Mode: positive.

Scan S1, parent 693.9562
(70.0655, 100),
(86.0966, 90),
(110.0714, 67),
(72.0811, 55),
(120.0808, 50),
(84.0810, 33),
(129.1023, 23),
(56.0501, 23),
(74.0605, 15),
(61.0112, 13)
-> Small ions: 129.1023 C6H13N2O+, 120.0808 C8H10N+, 110.0714 C5H8N3+, 86.0966 C5H12N+, 84.0810 C5H10N+, 74.0605 C3H8NO+, 72.0811 C4H10N+, 70.0655 C4H8N+. Possible markers: 120.0808 (phenylalanine immonium), 110.0714 (histidine immonium), 86.0966 (leucine or isoleucine immonium). RT = 3.8 min

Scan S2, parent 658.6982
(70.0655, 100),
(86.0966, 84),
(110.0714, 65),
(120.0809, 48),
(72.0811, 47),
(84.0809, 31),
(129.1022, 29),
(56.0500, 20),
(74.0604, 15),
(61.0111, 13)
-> Ranked ion formulas (unconfirmed): C44H88N3+ (60% of fragment height). Small ions: 129.1022 C6H13N2O+, 120.0809 C8H10N+, 110.0714 C5H8N3+, 86.0966 C5H12N+, 84.0809 C5H10N+, 74.0604 C3H8NO+, 72.0811 C4H10N+, 70.0655 C4H8N+, 56.0500 C3H6N+. Possible markers: 120.0809 (phenylalanine immonium), 110.0714 (histidine immonium), 86.0966 (leucine or isoleucine immonium). RT = 3.9 min

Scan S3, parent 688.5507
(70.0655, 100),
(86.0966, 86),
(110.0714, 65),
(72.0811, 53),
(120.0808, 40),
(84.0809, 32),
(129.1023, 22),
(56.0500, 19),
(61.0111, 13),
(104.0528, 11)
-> Small ions: 129.1023 C6H13N2O+, 120.0808 C8H10N+, 110.0714 C5H8N3+, 86.0966 C5H12N+, 84.0809 C5H10N+, 72.0811 C4H10N+, 70.0655 C4H8N+, 56.0500 C3H6N+. Possible markers: 120.0808 (phenylalanine immonium), 110.0714 (histidine immonium), 86.0966 (leucine or isoleucine immonium). RT = 3.9 min

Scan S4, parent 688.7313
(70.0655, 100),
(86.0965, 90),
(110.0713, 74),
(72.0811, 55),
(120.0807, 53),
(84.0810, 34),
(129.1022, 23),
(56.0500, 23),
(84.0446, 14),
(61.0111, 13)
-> Small ions: 129.1022 C6H13N2O+, 120.0807 C8H10N+, 110.0713 C5H8N3+, 86.0965 C5H12N+, 84.0810 C5H10N+, 84.0446 C4H6NO+, 72.0811 C4H10N+, 70.0655 C4H8N+, 56.0500 C3H6N+. Possible markers: 120.0807 (phenylalanine immonium), 110.0713 (histidine immonium), 86.0965 (leucine or isoleucine immonium). RT = 3.9 min

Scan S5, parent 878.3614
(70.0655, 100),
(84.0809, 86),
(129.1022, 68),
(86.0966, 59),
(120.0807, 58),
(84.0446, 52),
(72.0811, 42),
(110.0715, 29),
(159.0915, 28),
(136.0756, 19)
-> Small ions: 159.0915 C10H11N2+, 136.0756 C8H10NO+, 129.1022 C6H13N2O+, 120.0807 C8H10N+, 110.0715 C5H8N3+, 86.0966 C5H12N+, 84.0809 C5H10N+, 84.0446 C4H6NO+, 72.0811 C4H10N+, 70.0655 C4H8N+. Possible markers: 159.0915 (tryptophan immonium), 136.0756 (tyrosine immonium), 120.0807 (phenylalanine immonium). RT = 4.3 min

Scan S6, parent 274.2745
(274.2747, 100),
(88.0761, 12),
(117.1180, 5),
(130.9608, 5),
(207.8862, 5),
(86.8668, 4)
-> The ion is C16H36NO2+. RT = 6.6 min

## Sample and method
Organism or sample type: Homo sapiens
Instrument: Q Exactive
Time: 14 days after diet start
Clinical group: rheumatoid arthritis
Material: blood serum
Treatment: Rox diet
Study: Pilot Data - Human Rheumatoid arthritis
